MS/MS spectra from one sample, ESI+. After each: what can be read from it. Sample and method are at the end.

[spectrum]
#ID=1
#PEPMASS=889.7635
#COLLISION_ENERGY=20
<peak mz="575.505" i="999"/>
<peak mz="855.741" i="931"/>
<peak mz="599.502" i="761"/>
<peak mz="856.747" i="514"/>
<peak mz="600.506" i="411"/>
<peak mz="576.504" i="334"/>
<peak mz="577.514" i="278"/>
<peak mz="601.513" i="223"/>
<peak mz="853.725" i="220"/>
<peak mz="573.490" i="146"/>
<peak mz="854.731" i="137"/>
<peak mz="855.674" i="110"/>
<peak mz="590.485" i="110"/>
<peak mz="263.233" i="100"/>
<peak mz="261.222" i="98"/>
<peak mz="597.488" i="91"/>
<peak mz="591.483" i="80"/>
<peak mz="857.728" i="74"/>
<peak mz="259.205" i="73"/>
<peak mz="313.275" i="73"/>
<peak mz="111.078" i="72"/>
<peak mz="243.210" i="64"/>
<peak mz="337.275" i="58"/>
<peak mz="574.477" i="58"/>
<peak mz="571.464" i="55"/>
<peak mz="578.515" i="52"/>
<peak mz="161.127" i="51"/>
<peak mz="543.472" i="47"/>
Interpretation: Ion formula probably C55H102NO7+. Likely class: Glycerolipids. The selected precursor is its M+1 isotope peak. (p = 0.84). tR 421 s.

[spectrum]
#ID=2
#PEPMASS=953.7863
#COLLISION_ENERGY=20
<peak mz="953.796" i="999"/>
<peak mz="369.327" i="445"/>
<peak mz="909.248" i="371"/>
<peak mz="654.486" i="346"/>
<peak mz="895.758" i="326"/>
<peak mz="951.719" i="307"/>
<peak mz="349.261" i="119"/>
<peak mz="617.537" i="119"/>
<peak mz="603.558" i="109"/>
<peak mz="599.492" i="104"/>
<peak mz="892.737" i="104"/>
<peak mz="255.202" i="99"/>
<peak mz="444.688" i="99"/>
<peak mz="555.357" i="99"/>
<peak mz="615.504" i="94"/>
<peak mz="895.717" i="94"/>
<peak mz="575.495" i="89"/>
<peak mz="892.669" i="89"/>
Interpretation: Ion formula probably C59H105N2O7+. Another ion of the same compound would help confirm this. (p = 0.75). tR 436 s.
Annotated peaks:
  349.261 C18H37O6+
  369.327 C25H41N2+
  575.495 C39H63N2O+
  599.492 C35H67O7+
  615.504 C39H67O5+
  892.737 C57H98NO6+ loss of C2H7NO
  895.717 C55H95N2O7+ loss of C4H10
  895.758 C56H99N2O6+ loss of C3H6O
  953.796 C59H105N2O7+ precursor

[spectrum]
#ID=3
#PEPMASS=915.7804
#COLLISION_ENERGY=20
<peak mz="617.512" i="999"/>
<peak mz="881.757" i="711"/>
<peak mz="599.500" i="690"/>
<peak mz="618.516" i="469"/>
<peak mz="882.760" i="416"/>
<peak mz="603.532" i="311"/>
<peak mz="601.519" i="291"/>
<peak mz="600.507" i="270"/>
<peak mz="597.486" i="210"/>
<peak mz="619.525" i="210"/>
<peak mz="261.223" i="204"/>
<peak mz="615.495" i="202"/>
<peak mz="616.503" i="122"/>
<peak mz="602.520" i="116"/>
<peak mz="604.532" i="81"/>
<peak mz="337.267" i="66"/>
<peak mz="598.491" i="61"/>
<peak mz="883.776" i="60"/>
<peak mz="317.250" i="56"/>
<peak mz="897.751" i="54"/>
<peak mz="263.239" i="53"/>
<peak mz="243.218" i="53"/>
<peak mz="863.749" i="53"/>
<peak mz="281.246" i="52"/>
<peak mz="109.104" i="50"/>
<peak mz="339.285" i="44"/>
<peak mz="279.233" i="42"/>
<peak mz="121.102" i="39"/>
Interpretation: Composition C57H104NO7+; not identified further. Likely class: Glycerolipids. The selected precursor is its M+1 isotope peak. (p = 0.94). tR 439 s.

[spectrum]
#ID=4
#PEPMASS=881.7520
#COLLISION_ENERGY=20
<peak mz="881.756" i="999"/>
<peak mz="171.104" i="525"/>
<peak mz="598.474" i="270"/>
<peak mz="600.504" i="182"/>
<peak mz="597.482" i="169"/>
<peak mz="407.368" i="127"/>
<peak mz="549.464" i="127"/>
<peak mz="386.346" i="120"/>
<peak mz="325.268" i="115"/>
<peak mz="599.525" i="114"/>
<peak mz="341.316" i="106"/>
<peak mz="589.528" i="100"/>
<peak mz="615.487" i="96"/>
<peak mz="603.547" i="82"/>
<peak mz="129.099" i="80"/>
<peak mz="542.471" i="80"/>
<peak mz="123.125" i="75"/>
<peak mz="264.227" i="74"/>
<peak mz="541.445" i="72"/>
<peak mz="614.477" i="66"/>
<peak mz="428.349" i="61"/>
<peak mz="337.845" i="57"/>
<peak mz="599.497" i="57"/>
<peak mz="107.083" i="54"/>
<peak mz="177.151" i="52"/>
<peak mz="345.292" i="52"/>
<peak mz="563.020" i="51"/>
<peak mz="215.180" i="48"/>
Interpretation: Ion formula probably C57H101O6+. This scan alone may not settle the call. tR 439 s.

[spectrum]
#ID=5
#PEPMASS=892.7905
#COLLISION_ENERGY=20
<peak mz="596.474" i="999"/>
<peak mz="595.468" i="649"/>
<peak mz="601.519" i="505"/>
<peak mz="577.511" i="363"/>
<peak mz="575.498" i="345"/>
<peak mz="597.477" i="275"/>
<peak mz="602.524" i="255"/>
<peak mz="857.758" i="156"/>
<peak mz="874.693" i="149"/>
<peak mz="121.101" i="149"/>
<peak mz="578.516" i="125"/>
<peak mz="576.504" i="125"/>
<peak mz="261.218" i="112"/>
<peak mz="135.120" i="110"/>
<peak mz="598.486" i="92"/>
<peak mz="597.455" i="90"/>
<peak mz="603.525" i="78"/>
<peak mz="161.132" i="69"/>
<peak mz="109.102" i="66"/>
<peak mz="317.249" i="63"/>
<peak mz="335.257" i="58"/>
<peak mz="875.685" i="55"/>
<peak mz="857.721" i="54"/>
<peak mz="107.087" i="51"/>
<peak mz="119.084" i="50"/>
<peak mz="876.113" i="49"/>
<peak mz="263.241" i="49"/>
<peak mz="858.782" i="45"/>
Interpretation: Composition C55H106NO7+; not identified further. Some main peaks are unassigned, so the spectrum may be mixed. tR 442 s.

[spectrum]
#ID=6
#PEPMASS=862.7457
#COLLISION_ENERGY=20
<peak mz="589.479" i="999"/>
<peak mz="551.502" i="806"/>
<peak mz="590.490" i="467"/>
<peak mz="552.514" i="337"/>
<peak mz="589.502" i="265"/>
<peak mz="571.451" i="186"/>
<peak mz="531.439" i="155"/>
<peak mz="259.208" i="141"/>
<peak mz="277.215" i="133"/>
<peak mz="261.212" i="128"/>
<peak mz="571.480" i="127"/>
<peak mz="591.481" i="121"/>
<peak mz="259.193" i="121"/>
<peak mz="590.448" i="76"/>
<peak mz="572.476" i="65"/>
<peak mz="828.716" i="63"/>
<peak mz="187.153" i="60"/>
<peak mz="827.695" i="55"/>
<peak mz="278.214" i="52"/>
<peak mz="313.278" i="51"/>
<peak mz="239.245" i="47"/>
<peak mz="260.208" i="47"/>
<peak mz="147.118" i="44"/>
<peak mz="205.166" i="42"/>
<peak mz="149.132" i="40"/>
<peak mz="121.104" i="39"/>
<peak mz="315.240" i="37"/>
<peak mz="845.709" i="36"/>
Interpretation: Composition C53H100NO7+; not identified further. Likely class: Glycerolipids. (p = 0.94). tR 443 s.
Annotated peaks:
  147.118 C11H15+
  149.132 C11H17+
  259.193 C14H27O4+
  259.208 C18H27O+
  277.215 C18H29O2+
  278.214 C17H28NO2+
  531.439 C34H59O4+
  551.502 C35H67O4+
  589.502 C34H69O7+

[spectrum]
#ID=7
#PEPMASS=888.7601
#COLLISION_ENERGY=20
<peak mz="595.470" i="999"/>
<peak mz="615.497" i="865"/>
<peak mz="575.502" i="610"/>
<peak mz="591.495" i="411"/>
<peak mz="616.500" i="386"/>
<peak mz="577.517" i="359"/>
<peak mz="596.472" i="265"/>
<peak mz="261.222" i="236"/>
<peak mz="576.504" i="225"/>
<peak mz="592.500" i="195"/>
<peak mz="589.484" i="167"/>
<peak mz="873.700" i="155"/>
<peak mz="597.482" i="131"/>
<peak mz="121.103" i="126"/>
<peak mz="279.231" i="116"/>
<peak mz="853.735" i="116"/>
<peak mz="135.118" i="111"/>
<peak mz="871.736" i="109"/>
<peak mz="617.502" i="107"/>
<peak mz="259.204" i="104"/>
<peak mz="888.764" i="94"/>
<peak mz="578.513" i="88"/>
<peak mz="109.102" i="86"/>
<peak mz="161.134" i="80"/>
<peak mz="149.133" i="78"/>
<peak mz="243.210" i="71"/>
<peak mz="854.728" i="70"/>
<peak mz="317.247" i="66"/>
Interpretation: Composition C55H102NO7+; not identified further. Likely class: Glycerolipids. (p = 1.00). tR 447 s.
Annotated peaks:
  109.102 C8H13+
  121.103 C9H13+
  135.118 C10H15+
  149.133 C11H17+
  161.134 C12H17+
  243.210 C18H27+
  259.204 C18H27O+
  261.222 C18H29O+
  279.231 C18H31O2+
  317.247 C21H33O2+
  575.502 C37H67O4+
  577.517 C37H69O4+
  578.513 C36H68NO4+
  589.484 C37H65O5+
  615.497 C39H67O5+
  853.735 C55H97O6+ loss of H2O + NH3
  854.728 C54H96NO6+ loss of CH6O
  871.736 C55H99O7+ loss of NH3
  888.764 C55H102NO7+ precursor

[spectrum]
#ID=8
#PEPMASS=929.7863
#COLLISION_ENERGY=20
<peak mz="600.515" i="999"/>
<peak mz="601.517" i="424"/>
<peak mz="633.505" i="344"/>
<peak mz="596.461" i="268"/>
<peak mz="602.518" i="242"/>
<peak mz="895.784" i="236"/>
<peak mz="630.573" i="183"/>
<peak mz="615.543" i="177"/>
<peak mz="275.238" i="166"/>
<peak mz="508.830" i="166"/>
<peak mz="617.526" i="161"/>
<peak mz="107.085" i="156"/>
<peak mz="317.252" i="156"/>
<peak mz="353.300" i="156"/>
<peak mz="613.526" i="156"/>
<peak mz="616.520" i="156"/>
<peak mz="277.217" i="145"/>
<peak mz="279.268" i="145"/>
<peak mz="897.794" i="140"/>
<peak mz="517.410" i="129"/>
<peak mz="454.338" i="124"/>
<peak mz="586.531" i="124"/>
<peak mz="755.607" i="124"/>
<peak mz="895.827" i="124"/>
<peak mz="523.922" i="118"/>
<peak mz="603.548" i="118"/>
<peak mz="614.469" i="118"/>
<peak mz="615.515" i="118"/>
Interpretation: Ion formula probably C57H105N2O7+. Another ion of the same compound would help confirm this. (p = 0.85). tR 449 s.
Annotated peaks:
  107.085 C8H11+
  275.238 C19H31O+
  277.217 C18H29O2+
  279.268 C19H35O+
  517.410 C29H57O7+
  603.548 C38H71N2O3+
  615.515 C38H67N2O4+
  617.526 C38H69N2O4+

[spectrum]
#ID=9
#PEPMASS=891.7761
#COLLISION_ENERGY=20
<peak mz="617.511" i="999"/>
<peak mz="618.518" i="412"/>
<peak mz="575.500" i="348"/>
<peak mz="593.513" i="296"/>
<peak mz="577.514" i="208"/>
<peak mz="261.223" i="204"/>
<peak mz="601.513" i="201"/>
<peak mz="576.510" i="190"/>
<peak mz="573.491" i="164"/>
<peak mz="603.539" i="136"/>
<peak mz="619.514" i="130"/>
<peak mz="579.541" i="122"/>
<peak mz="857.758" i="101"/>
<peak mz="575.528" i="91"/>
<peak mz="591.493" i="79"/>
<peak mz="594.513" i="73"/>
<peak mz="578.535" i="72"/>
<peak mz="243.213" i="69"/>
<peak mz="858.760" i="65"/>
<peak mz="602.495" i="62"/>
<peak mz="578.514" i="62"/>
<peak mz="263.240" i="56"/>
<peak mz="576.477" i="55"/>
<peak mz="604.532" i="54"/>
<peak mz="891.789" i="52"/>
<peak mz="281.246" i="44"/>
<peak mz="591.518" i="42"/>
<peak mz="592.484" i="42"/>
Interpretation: Ion formula probably C55H104NO7+. tR 453 s.

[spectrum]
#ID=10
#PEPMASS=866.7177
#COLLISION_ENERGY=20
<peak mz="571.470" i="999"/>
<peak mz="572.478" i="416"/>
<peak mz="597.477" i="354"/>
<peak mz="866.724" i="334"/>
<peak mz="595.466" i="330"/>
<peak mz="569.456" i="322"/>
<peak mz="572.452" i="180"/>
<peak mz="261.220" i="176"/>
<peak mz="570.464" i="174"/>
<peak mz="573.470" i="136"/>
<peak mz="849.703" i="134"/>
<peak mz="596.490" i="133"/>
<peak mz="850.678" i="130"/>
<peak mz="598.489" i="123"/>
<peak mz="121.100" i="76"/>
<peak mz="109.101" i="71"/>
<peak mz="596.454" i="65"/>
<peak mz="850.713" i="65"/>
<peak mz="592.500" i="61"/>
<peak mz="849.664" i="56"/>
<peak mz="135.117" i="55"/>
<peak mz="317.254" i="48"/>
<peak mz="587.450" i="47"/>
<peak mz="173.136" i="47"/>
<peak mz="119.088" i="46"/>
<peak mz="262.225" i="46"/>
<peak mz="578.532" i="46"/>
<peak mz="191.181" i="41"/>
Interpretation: Composition C55H96NO6+; not identified further. Likely class: Glycerolipids. This scan alone may not settle the call. (p = 0.92). tR 455 s.
Annotated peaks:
  109.101 C8H13+
  121.100 C9H13+
  135.117 C10H15+
  191.181 C14H23+
  261.220 C18H29O+
  569.456 C37H61O4+
  571.470 C37H63O4+
  578.532 C40H68NO+
  596.490 C35H66NO6+
  849.703 C55H93O6+ loss of NH3
  866.724 C55H96NO6+ precursor

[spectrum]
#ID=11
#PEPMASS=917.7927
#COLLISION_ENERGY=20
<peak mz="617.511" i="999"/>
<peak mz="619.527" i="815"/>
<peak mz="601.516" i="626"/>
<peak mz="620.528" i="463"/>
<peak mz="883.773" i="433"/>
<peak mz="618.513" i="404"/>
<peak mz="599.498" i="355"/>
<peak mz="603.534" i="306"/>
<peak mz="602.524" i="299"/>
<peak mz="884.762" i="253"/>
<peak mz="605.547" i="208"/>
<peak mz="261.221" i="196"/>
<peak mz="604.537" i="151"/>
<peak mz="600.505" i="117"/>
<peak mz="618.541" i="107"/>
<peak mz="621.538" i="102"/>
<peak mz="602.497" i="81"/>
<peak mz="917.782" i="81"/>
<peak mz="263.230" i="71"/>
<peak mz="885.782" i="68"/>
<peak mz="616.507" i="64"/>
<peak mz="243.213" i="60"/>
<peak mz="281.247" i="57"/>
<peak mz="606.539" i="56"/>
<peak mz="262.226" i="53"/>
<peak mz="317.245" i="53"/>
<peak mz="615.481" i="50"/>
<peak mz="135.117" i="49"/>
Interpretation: Composition C57H106NO7+; not identified further. Likely class: Glycerolipids. The selected precursor is its M+1 isotope peak. (p = 0.97). tR 455 s.

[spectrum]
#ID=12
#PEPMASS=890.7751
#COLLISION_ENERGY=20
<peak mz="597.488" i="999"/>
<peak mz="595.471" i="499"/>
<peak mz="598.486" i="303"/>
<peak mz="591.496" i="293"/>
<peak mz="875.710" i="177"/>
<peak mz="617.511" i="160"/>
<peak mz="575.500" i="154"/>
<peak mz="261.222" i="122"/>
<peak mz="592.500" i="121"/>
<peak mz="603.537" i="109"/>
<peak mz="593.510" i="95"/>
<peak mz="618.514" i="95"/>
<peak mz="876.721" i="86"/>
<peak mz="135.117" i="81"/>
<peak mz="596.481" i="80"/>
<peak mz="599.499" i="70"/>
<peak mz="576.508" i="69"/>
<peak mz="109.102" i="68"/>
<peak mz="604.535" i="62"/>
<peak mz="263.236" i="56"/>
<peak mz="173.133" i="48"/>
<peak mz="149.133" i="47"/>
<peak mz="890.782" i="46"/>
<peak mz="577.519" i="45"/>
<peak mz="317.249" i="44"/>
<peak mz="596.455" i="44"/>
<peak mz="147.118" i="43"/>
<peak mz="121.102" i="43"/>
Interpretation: Composition C55H104NO7+; not identified further. Some main peaks are unassigned, so the spectrum may be mixed. tR 456 s.

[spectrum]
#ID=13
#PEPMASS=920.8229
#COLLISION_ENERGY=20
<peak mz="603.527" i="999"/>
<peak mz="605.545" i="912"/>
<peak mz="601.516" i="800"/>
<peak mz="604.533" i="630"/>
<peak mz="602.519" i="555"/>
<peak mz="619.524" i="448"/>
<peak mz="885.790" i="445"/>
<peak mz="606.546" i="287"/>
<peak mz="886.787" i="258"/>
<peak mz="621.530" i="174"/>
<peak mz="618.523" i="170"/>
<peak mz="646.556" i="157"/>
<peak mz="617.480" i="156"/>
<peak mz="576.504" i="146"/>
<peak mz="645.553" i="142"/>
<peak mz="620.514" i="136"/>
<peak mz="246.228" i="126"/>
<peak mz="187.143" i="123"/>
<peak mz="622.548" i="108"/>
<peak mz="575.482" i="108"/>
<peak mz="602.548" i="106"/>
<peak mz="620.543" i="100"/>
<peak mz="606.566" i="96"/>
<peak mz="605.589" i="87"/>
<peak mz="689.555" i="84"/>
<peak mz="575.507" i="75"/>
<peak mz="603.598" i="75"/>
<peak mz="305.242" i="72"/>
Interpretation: Ion formula probably C57H108NO7+. The selected precursor is its M+2 isotope peak. (p = 0.80). tR 469 s.

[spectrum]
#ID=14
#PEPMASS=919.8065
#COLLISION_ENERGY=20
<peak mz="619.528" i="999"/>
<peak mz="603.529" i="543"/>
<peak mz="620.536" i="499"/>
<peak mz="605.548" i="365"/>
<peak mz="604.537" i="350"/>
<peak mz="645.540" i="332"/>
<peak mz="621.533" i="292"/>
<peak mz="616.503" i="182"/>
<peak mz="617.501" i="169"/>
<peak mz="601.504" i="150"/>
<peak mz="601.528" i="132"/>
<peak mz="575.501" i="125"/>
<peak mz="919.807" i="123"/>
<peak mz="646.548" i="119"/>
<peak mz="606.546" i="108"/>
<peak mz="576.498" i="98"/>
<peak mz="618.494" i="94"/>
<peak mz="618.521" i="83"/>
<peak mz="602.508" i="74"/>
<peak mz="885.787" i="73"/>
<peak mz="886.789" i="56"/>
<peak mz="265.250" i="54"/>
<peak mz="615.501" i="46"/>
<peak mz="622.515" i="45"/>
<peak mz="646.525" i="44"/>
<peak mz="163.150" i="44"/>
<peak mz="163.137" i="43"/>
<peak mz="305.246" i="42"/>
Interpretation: Ion formula probably C57H108NO7+. tR 471 s.

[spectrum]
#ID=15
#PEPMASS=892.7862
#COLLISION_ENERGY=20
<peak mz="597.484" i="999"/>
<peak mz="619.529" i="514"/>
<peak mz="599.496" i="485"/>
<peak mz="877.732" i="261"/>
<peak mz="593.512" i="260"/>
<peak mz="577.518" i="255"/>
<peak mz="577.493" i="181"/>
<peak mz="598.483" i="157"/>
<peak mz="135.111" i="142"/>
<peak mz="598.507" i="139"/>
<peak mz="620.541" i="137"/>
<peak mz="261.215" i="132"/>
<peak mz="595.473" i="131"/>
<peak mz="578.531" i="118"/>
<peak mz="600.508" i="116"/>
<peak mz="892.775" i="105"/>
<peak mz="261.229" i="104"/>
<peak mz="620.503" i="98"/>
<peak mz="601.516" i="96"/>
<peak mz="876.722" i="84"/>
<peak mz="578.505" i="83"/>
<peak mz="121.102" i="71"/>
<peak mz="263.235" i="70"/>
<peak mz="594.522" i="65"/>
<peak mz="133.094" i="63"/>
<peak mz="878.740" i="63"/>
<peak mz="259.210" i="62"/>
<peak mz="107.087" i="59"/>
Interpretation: Ion formula probably C55H104NO7+. The selected precursor is its M+2 isotope peak. tR 471 s.

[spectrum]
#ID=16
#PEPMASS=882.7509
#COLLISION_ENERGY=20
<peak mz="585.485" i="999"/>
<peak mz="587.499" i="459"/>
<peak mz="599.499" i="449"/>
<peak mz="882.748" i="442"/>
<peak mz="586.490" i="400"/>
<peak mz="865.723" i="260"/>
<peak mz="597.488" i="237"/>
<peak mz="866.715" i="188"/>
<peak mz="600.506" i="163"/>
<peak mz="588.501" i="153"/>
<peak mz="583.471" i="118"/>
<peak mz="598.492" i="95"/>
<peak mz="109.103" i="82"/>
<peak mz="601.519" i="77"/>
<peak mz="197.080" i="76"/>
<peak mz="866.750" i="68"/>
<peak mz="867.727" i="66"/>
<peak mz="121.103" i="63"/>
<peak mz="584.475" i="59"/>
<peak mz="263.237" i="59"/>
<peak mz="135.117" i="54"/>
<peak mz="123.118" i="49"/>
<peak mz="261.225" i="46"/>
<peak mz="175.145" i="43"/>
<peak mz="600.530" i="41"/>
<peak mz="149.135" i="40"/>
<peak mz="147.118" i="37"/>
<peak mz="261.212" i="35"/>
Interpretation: Composition C56H100NO6+; not identified further. tR 483 s.

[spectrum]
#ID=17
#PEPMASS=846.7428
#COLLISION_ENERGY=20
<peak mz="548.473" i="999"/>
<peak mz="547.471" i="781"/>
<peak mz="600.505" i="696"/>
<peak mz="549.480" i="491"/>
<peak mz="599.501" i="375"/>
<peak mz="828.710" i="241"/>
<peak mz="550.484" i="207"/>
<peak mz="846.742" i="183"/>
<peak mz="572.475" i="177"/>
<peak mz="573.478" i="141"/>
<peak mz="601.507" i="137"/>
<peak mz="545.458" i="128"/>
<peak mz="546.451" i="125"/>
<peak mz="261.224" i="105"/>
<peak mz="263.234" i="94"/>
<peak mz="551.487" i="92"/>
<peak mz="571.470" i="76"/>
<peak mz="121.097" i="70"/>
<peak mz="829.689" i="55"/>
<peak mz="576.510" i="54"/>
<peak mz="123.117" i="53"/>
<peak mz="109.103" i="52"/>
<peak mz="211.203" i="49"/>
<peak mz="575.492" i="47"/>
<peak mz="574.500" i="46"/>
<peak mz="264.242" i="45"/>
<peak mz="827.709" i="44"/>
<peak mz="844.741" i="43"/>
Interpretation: Composition C53H98NO6+; not identified further. Likely class: Glycerolipids. The selected precursor is its M+2 isotope peak. (p = 0.93). tR 485 s.

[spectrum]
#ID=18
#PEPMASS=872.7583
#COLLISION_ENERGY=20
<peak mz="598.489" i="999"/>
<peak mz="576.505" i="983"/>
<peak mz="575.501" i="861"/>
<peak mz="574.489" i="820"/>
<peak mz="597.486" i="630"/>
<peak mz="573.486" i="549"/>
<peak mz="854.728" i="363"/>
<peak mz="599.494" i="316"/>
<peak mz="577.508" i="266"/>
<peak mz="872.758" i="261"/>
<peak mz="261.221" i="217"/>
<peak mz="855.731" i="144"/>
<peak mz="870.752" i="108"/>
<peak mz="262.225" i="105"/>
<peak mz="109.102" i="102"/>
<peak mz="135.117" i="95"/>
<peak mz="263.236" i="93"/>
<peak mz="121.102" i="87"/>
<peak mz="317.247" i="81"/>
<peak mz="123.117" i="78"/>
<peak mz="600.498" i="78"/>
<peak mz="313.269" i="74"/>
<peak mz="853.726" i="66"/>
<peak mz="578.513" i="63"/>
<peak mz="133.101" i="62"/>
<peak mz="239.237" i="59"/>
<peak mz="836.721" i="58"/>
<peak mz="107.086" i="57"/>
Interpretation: Ion formula probably C55H100NO6+. Likely class: Glycerolipids. The selected precursor is its M+2 isotope peak. (p = 0.84). tR 490 s.

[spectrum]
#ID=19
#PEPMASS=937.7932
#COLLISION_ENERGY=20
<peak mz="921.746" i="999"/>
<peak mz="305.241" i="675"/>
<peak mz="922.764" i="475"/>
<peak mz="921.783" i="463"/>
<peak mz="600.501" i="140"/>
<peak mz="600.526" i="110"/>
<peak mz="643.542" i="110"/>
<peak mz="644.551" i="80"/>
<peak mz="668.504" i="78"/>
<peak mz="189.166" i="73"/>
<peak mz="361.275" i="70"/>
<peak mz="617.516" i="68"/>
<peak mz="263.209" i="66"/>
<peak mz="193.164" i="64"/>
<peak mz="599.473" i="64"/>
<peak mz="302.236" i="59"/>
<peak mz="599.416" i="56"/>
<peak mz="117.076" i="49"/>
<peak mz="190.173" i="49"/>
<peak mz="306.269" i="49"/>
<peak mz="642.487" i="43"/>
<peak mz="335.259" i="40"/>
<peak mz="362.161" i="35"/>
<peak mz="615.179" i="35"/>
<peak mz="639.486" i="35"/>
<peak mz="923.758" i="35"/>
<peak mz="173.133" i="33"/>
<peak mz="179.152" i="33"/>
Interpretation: Composition C59H105N2O6+; not identified further. Another ion of the same compound would help confirm this. tR 492 s.

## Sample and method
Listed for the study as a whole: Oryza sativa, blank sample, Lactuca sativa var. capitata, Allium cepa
MS platform: Waters Xevo G2 Q-Tof
Run details: bio material: MAFF:JP28856; tissue: seed; organism: Glycine max; biomaterial provider: NARO Genebank; cultivar: Misuzu
Project: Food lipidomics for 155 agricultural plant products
